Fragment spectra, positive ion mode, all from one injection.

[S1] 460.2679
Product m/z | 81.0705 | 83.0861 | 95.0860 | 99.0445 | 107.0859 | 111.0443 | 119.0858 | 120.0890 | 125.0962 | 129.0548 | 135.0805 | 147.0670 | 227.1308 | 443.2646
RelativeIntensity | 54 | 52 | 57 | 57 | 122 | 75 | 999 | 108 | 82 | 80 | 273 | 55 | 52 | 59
label | C6H9+ | C6H11+ | C7H11+ | C5H7O2+ | C8H11+ | C6H7O2+ | C9H11+ | - | - | - | - | C7H7N4+ | - | -
ID: Tentative composition C25H35N5NaO2+. A better scan would help confirm this. Observed at 295 s.

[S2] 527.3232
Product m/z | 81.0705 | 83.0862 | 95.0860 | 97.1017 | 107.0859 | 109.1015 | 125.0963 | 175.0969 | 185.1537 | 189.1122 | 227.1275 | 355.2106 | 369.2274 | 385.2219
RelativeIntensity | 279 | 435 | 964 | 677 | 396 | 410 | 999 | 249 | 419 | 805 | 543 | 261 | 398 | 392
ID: By mass alone: 109.1015 C8H13+, 107.0859 C8H11+, 97.1017 C7H13+, 95.0860 C7H11+, 83.0862 C6H11+, 81.0705 C6H9+. Tentative formulas, best first: C28H47O9+, score 0.37. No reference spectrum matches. Observed at 295 s.

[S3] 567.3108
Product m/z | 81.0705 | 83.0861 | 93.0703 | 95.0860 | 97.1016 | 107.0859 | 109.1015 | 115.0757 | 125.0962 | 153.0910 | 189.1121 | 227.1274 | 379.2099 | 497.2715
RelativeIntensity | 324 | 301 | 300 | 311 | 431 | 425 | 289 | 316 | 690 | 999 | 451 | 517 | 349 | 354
label | C6H9+ | C6H11+ | C7H9+ | C7H11+ | C7H13+ | C8H11+ | C8H13+ | C6H11O2+ | - | C9H13O2+ | C9H17O4+ | C12H19O4+ | C19H32NaO6+ | C24H42NaO9+ (C4H6O lost)
ID: Tentative composition C28H48NaO10+. This ion alone may not settle the call. Observed at 295 s.

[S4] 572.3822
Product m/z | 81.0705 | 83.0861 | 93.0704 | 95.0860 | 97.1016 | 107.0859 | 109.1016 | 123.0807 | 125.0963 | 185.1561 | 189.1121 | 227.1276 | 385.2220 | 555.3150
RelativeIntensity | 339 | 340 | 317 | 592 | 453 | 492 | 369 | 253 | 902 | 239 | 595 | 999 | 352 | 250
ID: By mass alone: 109.1016 C8H13+, 107.0859 C8H11+, 97.1016 C7H13+, 95.0860 C7H11+, 93.0704 C7H9+, 83.0861 C6H11+, 81.0705 C6H9+. No confident formula. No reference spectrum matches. Observed at 295 s.

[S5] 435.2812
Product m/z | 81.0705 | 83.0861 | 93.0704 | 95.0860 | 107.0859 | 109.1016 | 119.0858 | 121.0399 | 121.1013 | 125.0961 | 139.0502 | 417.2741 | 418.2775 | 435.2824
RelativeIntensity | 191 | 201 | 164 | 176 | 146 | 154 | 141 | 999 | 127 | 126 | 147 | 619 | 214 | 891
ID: By mass alone: 139.0502 C6H7N2O2+, 119.0858 C9H11+, 109.1016 C8H13+, 107.0859 C8H11+, 95.0860 C7H11+, 93.0704 C7H9+, 83.0861 C6H11+, 81.0705 C6H9+. No confident formula. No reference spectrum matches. Observed at 295 s.

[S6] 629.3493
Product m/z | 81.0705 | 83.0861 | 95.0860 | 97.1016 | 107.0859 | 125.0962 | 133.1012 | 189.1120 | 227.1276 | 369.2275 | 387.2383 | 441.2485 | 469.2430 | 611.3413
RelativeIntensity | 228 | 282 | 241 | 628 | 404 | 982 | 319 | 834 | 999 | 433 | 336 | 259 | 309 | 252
label | C6H9+ | C6H11+ | C7H11+ | C7H13+ | C8H11+ | - | C10H13+ | C9H17O4+ | C12H19O4+ | C20H33O6+ | C20H35O7+ | C23H37O8+ | C24H37O9+ | C32H51O11+ (H2O lost)
ID: Tentative composition C32H53O12+. A better scan would help confirm this. Observed at 296 s.

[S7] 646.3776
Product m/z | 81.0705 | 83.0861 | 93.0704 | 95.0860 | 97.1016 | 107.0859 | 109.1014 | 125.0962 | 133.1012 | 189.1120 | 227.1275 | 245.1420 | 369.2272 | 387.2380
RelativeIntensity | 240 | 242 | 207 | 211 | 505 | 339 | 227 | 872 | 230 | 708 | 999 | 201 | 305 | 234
label | C6H9+ | C6H11+ | C7H9+ | C7H11+ | C7H13+ | C8H11+ | C8H13+ | - | C10H13+ | C9H17O4+ | C12H19O4+ | C15H19NO2+• | C20H33O6+ | C20H35O7+
ID: Tentative composition C32H56NO12+. This ion alone may not settle the call. Observed at 296 s.

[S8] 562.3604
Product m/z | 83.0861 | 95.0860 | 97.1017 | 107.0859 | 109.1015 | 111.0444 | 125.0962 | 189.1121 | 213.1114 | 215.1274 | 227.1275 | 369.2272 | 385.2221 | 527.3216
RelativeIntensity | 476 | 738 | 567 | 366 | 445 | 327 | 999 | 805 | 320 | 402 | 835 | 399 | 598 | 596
label | C6H11+ | C7H11+ | C7H13+ | C8H11+ | C8H13+ | C6H7O2+ | - | C9H17O4+ | C11H17O4+ | C11H19O4+ | C12H19O4+ | C20H33O6+ | C20H33O7+ | C28H47O9+ (H2O + NH3 lost)
ID: Tentative composition C28H52NO10+. Observed at 296 s.

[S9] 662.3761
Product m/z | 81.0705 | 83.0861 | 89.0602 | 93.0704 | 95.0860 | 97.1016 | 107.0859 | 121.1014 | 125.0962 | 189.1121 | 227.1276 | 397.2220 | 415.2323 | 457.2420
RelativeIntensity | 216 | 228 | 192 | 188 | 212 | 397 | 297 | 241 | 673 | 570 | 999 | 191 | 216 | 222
label | C6H9+ | C6H11+ | C4H9O2+ | C7H9+ | C7H11+ | C7H13+ | C8H11+ | - | - | C9H17O4+ | C12H19O4+ | C21H33O7+ | C21H35O8+ | C23H37O9+
ID: Tentative composition C32H56NO13+. A better scan would help confirm this. Observed at 296 s.

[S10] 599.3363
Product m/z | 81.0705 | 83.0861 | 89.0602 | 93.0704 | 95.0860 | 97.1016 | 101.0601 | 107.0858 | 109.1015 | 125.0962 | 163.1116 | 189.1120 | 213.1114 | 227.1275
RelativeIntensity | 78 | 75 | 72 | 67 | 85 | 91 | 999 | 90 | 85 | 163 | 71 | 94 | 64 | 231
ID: Tentative formulas, best first: C38H47O6+, score 0.74; C26H51N2O13+, score 0.12. The first would be C38H46O6 as [M+H]+. If C38H47O6+: main product ions: 227.1275 C12H19O4+, 213.1114 C11H17O4+, 189.1120 C9H17O4+, 163.1116 C11H15O+, 109.1015 C8H13+, 107.0858 C8H11+, 101.0601 C5H9O2+, 97.1016 C7H13+, 95.0860 C7H11+, 93.0704 C7H9+, 83.0861 C6H11+, 81.0705 C6H9+. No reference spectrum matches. Observed at 297 s.

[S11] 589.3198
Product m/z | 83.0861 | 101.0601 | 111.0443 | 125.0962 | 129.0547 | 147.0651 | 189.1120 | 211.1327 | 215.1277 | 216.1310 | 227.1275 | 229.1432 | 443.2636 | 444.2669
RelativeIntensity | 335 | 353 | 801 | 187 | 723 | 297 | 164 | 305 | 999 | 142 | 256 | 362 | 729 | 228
label | C6H11+ | C5H9O2+ | C6H7O2+ | - | C6H9O3+ | C6H11O4+ | C9H17O4+ | C12H19O3+ | C11H19O4+ | - | C12H19O4+ | C12H21O4+ | C23H39O8+ | -
ID: Tentative composition C29H49O12+. Observed at 297 s.

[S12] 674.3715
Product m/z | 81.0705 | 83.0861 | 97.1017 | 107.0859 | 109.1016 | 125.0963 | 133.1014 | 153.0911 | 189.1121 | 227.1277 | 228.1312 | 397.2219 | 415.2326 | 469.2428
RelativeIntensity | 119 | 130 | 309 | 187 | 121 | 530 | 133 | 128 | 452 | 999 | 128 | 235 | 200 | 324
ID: By mass alone: 133.1014 C10H13+, 109.1016 C8H13+, 107.0859 C8H11+, 97.1017 C7H13+, 83.0861 C6H11+, 81.0705 C6H9+. Tentative formulas, best first: C33H56NO13+, score 0.13; C31H57NNaO13+, score 0.09. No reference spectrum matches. Observed at 298 s.

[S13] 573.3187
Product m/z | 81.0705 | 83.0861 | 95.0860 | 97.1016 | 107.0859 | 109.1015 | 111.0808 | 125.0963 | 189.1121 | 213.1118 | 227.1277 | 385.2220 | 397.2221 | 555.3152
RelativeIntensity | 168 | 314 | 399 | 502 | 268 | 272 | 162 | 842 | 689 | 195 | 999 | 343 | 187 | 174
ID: By mass alone: 111.0808 C7H11O+, 109.1015 C8H13+, 107.0859 C8H11+, 97.1016 C7H13+, 95.0860 C7H11+, 83.0861 C6H11+, 81.0705 C6H9+. Tentative formulas, best first: C29H50O9P+, score 0.36. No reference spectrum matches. Observed at 298 s.

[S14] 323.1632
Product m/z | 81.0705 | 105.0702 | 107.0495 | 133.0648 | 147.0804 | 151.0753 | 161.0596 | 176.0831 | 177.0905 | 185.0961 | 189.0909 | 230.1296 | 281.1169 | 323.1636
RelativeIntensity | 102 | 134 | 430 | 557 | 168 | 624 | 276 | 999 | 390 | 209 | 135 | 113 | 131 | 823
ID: Precursor loses C3H6 to 281.1169. Tentative formulas, best first: C21H23O3+, score 0.85. If C21H23O3+: main product ions: 281.1169 C18H17O3+, 189.0909 C12H13O2+, 185.0961 C13H13O+, 177.0905 C11H13O2+, 161.0596 C10H9O2+, 151.0753 C9H11O2+, 147.0804 C10H11O+, 133.0648 C9H9O+, 107.0495 C7H7O+, 105.0702 C8H9+, 81.0705 C6H9+. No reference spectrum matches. Observed at 298 s.

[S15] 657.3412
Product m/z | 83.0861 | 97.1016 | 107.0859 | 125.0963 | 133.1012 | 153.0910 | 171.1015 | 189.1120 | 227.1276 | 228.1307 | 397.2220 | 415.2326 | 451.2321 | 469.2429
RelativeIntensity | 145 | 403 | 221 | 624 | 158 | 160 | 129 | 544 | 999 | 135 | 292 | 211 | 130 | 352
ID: By mass alone: 133.1012 C10H13+, 107.0859 C8H11+, 97.1016 C7H13+, 83.0861 C6H11+. Tentative formulas, best first: C32H53N2O10S+, score 0.11. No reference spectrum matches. Observed at 298 s.

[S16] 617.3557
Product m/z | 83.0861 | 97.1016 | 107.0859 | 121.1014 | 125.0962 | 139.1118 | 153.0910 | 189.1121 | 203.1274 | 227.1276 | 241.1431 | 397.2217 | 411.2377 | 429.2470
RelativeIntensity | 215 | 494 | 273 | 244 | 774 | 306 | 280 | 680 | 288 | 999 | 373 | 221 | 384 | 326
label | C6H11+ | C7H13+ | C8H11+ | - | - | C9H15O+ | C9H13O2+ | C9H17O4+ | C10H19O4+ | C12H19O4+ | C13H21O4+ | C21H33O7+ | C22H35O7+ | C22H37O8+
ID: Tentative composition C31H53O12+. This ion alone may not settle the call. Observed at 298 s.

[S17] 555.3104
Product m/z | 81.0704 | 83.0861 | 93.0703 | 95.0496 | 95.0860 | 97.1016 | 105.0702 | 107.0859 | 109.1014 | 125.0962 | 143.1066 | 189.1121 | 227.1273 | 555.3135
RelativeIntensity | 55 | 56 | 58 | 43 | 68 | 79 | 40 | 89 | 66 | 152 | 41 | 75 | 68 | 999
label | C6H9+ | C6H11+ | C7H9+ | C6H7O+ | C7H11+ | C7H13+ | C8H9+ | C8H11+ | C8H13+ | - | C8H15O2+ | C9H17O4+ | C12H19O4+ | C27H48NaO10+ precursor
ID: Likely formula C27H48O10 ([M+Na]+, ion C27H48NaO10+). This ion alone may not settle the call. Observed at 299 s.

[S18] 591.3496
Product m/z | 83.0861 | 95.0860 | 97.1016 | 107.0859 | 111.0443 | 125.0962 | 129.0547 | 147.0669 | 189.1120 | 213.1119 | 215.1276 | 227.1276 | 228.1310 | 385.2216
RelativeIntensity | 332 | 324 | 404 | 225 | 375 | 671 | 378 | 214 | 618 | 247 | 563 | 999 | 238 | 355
label | C6H11+ | C7H11+ | C7H13+ | C8H11+ | C6H7O2+ | - | C6H9O3+ | - | C9H17O4+ | C11H17O4+ | C11H19O4+ | C12H19O4+ | - | -
ID: Likely formula C26H55O12P ([M+H]+, ion C26H56O12P+). A better scan would help confirm this. Observed at 299 s.
Ranked candidates for C26H55O12P [M+H]+: 0.13 CCCCCCCCCCOCCOCCOCCOCCOCCOCCOCCOCCOP(=O)(O)O (in silico); 0.87 not listed

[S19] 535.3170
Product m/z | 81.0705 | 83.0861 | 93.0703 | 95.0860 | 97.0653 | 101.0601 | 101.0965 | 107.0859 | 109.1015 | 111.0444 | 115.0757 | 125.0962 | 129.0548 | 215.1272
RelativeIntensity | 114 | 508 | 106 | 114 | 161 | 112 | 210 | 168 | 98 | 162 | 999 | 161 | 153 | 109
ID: By mass alone: 129.0548 C6H9O3+, 115.0757 C6H11O2+, 111.0444 C6H7O2+, 109.1015 C8H13+, 107.0859 C8H11+, 101.0965 C6H13O+, 101.0601 C5H9O2+, 97.0653 C6H9O+, 95.0860 C7H11+, 93.0703 C7H9+, 83.0861 C6H11+, 81.0705 C6H9+. Tentative formulas, best first: C32H43N2O5+, score 0.49; C30H48O6P+, score 0.41. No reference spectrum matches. Observed at 299 s.

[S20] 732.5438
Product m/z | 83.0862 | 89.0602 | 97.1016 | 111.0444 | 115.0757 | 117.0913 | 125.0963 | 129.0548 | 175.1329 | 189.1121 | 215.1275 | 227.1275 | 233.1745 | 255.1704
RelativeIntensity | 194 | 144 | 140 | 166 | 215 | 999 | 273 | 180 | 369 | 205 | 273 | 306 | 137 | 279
label | C6H11+ | C4H9O2+ | C7H13+ | C6H7O2+ | C6H11O2+ | C6H13O2+ | - | C6H9O3+ | C9H19O3+ | C9H17O4+ | C11H19O4+ | C12H19O4+ | C12H25O4+ | -
ID: [M+NH4]+ of C36H74O13; best candidate, uncertain: PPG (12), CC(O)COC(C)COC(C)COC(C)COC(C)COC(C)COC(C)COC(C)COC(C)COC(C)COC(C)COC(C)CO. Likely class: Organooxygen compounds. Observed at 300 s.
Ranked candidates for C36H74O13 [M+NH4]+: 0.65 PPG (12), CC(O)COC(C)COC(C)COC(C)COC(C)COC(C)COC(C)COC(C)COC(C)COC(C)COC(C)COC(C)CO; 0.05 OCCCOCCCOCCCOCCCOCCCOCCCOCCCOCCCOCCCOCCCOCCCOCCCO; 0.30 not listed

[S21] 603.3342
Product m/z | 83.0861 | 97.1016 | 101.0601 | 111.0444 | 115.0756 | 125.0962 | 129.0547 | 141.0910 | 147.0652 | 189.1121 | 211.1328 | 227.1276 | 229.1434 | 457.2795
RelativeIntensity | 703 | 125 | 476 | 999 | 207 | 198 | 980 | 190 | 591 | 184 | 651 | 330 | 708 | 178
label | C6H11+ | C7H13+ | C5H9O2+ | C6H7O2+ | C6H11O2+ | - | C6H9O3+ | C8H13O2+ | C6H11O4+ | C9H17O4+ | C12H19O3+ | C12H19O4+ | C12H21O4+ | C24H41O8+
ID: Tentative composition C30H51O12+. Observed at 300 s.

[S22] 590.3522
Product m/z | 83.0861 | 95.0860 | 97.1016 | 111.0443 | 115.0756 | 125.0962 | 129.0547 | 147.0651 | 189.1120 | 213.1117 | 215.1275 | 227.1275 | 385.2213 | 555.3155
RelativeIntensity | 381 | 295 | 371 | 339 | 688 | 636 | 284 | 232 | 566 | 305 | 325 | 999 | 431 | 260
label | C6H11+ | C7H11+ | C7H13+ | C6H7O2+ | C6H11O2+ | - | C6H9O3+ | C6H11O4+ | C9H17O4+ | C11H17O4+ | C11H19O4+ | C12H19O4+ | C20H33O7+ | C29H47O10+ (H2O + NH3 lost)
ID: Tentative composition C29H52NO11+. Observed at 301 s.

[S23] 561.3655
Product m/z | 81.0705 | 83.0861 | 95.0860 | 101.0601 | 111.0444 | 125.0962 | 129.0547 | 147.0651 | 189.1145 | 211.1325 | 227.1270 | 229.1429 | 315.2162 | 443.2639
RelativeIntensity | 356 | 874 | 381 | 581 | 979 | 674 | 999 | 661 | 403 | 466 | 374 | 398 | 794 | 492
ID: By mass alone: 129.0547 C6H9O3+, 111.0444 C6H7O2+, 101.0601 C5H9O2+, 95.0860 C7H11+, 83.0861 C6H11+, 81.0705 C6H9+. Tentative formulas, best first: C28H54N2O7P+, score 0.14; C29H53O10+, score 0.13. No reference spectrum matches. Observed at 301 s.

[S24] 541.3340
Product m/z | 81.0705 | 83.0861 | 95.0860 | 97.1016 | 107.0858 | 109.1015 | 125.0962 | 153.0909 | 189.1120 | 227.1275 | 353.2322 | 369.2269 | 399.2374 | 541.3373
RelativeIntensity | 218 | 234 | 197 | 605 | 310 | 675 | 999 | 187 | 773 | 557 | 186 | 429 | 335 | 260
label | C6H9+ | C6H11+ | C7H11+ | C7H13+ | C8H11+ | C8H13+ | - | C9H13O2+ | C9H17O4+ | C12H19O4+ | C20H33O5+ | - | - | C27H50NaO9+ precursor
ID: Tentative composition C27H50NaO9+. The call may need more than this one scan. Observed at 302 s.
Ranked candidates for C27H50O9 [M+Na]+: 0.09 CCCCCCCCC(CC(=O)O)OC(=O)CC(CCCCCCC)OC1OC(C)C(O)C(O)C1O (in silico); 0.03 CCCCCCCC(CC(=O)OC)OC(=O)CC(CCCCCCC)OC1OC(C)C(O)C(O)C1O (in silico); 0.88 not listed

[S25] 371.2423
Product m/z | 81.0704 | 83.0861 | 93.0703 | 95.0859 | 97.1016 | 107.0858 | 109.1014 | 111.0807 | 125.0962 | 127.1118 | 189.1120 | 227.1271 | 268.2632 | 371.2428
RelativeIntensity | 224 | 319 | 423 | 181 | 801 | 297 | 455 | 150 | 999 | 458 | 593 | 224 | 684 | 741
label | C6H9+ | C6H11+ | C7H9+ | C7H11+ | C7H13+ | C8H11+ | C8H13+ | C7H11O+ | - | C8H15O+ | C9H17O4+ | C12H19O4+ | - | C20H35O6+ precursor
ID: Likely formula C20H34O6 ([M+H]+, ion C20H35O6+). Observed at 302 s.

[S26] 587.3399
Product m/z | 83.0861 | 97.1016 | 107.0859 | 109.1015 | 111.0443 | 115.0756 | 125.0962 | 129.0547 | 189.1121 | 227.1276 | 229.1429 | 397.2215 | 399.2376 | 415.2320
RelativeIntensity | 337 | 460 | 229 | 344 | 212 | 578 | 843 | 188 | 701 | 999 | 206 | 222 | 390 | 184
label | C6H11+ | C7H13+ | C8H11+ | C8H13+ | C6H7O2+ | C6H11O2+ | - | C6H9O3+ | C9H17O4+ | C12H19O4+ | C12H21O4+ | C21H33O7+ | C21H35O7+ | C21H35O8+
ID: Tentative composition C30H51O11+. Observed at 302 s.

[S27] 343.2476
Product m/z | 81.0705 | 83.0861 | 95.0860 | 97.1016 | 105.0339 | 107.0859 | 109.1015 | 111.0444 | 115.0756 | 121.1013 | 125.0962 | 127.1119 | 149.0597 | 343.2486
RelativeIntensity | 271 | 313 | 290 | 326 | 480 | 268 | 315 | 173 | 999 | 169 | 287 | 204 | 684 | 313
label | C6H9+ | C6H11+ | C7H11+ | C7H13+ | C7H5O+ | C8H11+ | C8H13+ | C6H7O2+ | C6H11O2+ | - | - | C8H15O+ | C9H9O2+ | C19H35O5+ precursor
ID: Likely formula C19H34O5 ([M+H]+, ion C19H35O5+). Observed at 302 s.

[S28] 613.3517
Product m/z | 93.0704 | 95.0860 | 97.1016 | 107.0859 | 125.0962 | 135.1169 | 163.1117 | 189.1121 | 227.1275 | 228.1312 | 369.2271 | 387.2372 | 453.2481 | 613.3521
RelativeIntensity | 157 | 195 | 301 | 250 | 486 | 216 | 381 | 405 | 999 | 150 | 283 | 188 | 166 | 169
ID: By mass alone: 135.1169 C10H15+, 107.0859 C8H11+, 97.1016 C7H13+, 95.0860 C7H11+, 93.0704 C7H9+. No confident formula. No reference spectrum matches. Observed at 302 s.

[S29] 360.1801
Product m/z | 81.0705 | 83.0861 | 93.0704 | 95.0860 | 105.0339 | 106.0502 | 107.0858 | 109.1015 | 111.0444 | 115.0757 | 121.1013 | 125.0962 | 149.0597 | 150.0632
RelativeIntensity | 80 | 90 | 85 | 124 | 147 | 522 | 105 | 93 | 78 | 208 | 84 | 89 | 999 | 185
label | C6H9+ | C6H11+ | C7H9+ | C7H11+ | C7H5O+ | - | C8H11+ | C8H13+ | C6H7O2+ | C6H11O2+ | - | - | C9H9O2+ | -
ID: Tentative composition C20H26NO5+. A better scan would help confirm this. Observed at 304 s.

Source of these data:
Listed for the study as a whole: Homo sapiens, environmental samples
MS platform: Orbitrap (Q-Exactive)
Preparation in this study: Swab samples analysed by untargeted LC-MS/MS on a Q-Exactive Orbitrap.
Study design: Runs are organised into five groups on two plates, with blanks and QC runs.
Material: swab
